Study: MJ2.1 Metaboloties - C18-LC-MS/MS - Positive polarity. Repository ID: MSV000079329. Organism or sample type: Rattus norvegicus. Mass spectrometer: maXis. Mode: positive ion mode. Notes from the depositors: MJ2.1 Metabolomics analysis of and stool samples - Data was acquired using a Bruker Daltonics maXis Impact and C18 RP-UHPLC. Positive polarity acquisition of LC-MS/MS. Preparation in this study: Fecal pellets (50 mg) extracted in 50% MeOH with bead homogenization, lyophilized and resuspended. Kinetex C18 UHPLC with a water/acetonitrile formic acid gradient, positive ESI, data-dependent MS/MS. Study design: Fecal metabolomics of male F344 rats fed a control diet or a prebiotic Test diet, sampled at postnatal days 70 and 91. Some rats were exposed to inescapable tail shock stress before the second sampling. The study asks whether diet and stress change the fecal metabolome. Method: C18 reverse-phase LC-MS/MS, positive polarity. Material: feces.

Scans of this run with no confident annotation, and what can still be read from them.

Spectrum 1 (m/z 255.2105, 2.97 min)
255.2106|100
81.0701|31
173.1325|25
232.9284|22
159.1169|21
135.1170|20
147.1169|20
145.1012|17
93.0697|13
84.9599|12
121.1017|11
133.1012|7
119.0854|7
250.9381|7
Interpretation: Fragments with one fitting formula: 173.1325 C13H17+, 159.1169 C12H15+, 147.1169 C11H15+, 145.1012 C11H13+, 135.1170 C10H15+, 133.1012 C10H13+, 121.1017 C9H13+, 119.0854 C9H11+, 93.0697 C7H9+, 81.0701 C6H9+.

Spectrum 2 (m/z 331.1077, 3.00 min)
253.1310|100 = C14H18N2NaO+ loss of CH2O2S
331.1093|42 = precursor
147.1169|30 = C11H15+
313.2153|22
105.0698|21 = C8H9+
81.0700|19 = C6H9+
149.0596|19 = C9H9O2+
159.1167|15 = C12H15+
133.1012|14 = C10H13+
131.0854|14 = C10H11+
295.2047|13
107.0854|13 = C8H11+
93.0697|12 = C7H9+
172.1331|12 = C9H18NO2+
Interpretation: Ion formula probably C15H20N2NaO3S+. This ion alone may not settle the call.

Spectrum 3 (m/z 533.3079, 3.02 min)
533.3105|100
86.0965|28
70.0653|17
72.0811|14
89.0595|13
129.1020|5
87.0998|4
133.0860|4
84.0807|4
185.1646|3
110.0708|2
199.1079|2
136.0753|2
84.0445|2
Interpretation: Fragments with one fitting formula: 133.0860 C6H13O3+, 110.0708 C5H8N3+, 89.0595 C4H9O2+, 86.0965 C5H12N+, 84.0807 C5H10N+, 84.0445 C4H6NO+, 72.0811 C4H10N+, 70.0653 C4H8N+. Commonly read as 89.0595 (polyethylene glycol unit), 86.0965 (leucine or isoleucine immonium), 70.0653 (proline immonium), though other structures fit. Tentative formulas, best first: C25H45N2O10+ (score 0.28, explains 89%).
